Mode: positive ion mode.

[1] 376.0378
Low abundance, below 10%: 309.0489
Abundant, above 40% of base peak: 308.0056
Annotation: Best ion formula, uncertain: C15H17Cl3N3O2+. A better scan would help confirm this. Much of the strong signal is not assigned to this ion. RT = 1383 s Energy setting: 35.

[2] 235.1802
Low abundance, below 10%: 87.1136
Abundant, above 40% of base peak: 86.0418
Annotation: Best ion formula, uncertain: C14H23N2O+. Much of the strong signal is not assigned to this ion. RT = 1384 s Energy setting: 35.

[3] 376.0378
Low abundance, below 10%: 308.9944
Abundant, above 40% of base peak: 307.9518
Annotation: Best ion formula, uncertain: C15H17Cl3N3O2+. A better scan would help confirm this. Much of the strong signal is not assigned to this ion. RT = 1384 s Energy setting: 35.

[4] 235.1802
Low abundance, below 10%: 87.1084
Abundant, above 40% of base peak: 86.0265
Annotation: Best ion formula, uncertain: C14H23N2O+. Much of the strong signal is not assigned to this ion. RT = 1386 s Energy setting: 35.

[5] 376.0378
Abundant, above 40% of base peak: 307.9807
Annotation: Likely inorganic or metal-containing ion. A better scan would help confirm this. RT = 1386 s Energy setting: 35.

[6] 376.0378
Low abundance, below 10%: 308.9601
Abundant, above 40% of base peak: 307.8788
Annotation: Best ion formula, uncertain: C15H17Cl3N3O2+. A better scan would help confirm this. Much of the strong signal is not assigned to this ion. RT = 1388 s Energy setting: 35.

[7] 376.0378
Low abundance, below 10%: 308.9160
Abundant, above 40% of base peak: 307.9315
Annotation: Best ion formula, uncertain: C15H17Cl3N3O2+. A better scan would help confirm this. Much of the strong signal is not assigned to this ion. RT = 1390 s Energy setting: 35.

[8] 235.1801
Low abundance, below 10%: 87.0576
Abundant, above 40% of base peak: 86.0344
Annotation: Best ion formula, uncertain: C14H23N2O+. Much of the strong signal is not assigned to this ion. RT = 1391 s Energy setting: 35.

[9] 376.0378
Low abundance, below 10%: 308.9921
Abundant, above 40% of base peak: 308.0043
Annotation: Best ion formula, uncertain: C15H17Cl3N3O2+. A better scan would help confirm this. Much of the strong signal is not assigned to this ion. RT = 1391 s Energy setting: 35.

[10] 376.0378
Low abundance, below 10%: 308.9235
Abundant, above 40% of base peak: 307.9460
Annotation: Best ion formula, uncertain: C15H17Cl3N3O2+. A better scan would help confirm this. Much of the strong signal is not assigned to this ion. RT = 1393 s Energy setting: 35.

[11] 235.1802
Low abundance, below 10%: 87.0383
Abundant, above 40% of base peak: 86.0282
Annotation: Best ion formula, uncertain: C14H23N2O+. Much of the strong signal is not assigned to this ion. RT = 1395 s Energy setting: 35.

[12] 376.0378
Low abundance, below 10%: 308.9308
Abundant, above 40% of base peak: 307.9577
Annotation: Best ion formula, uncertain: C15H17Cl3N3O2+. A better scan would help confirm this. Much of the strong signal is not assigned to this ion. RT = 1395 s Energy setting: 35.

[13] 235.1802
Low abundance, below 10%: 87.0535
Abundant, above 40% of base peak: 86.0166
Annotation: Best ion formula, uncertain: C14H23N2O+. RT = 1396 s Energy setting: 35.

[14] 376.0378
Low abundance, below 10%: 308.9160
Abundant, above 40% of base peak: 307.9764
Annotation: Likely inorganic or metal-containing ion. A better scan would help confirm this. RT = 1396 s Energy setting: 35.

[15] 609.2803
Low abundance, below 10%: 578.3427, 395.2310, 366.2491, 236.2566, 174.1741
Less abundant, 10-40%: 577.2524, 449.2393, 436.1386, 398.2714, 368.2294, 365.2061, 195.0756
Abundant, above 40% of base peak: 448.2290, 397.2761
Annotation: [M+H]+ of C33H40N2O9; best candidate, uncertain: Reserpine, COC(=O)C1C2CC3c4[nH]c5cc(OC)ccc5c4CCN3CC2CC(OC(=O)c2cc(OC)c(OC)c(OC)c2)C1OC. A better scan would help confirm this. RT = 1397 s Energy setting: 35.
Peaks: 577.2524: C32H37N2O8+ (loss of CH4O) | 436.1386: C24H22NO7+ | 365.2061: C19H29N2O5+ | 195.0756: C9H11N2O3+
Chance of each structure for C33H40N2O9 [M+H]+: Reserpine, COC(=O)C1C2CC3c4[nH]c5cc(OC)ccc5c4CCN3CC2CC(OC(=O)c2cc(OC)c(OC)c(OC)c2)C1OC, p=0.50 | Methoserpidine, COC(=O)C1C2CC3c4[nH]c5ccc(OC)cc5c4CCN3CC2CC(OC(=O)c2cc(OC)c(OC)c(OC)c2)C1OC, p=0.11 | other, p=0.39

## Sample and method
Organism listed for the study: Cucurbita maxima
MS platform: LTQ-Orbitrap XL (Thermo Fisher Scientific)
Sample: treatment: boiled; isolate: KDRI2022_SE67_CM0001; tissue: fruit
Project: LC-MS analysis of boiled squash
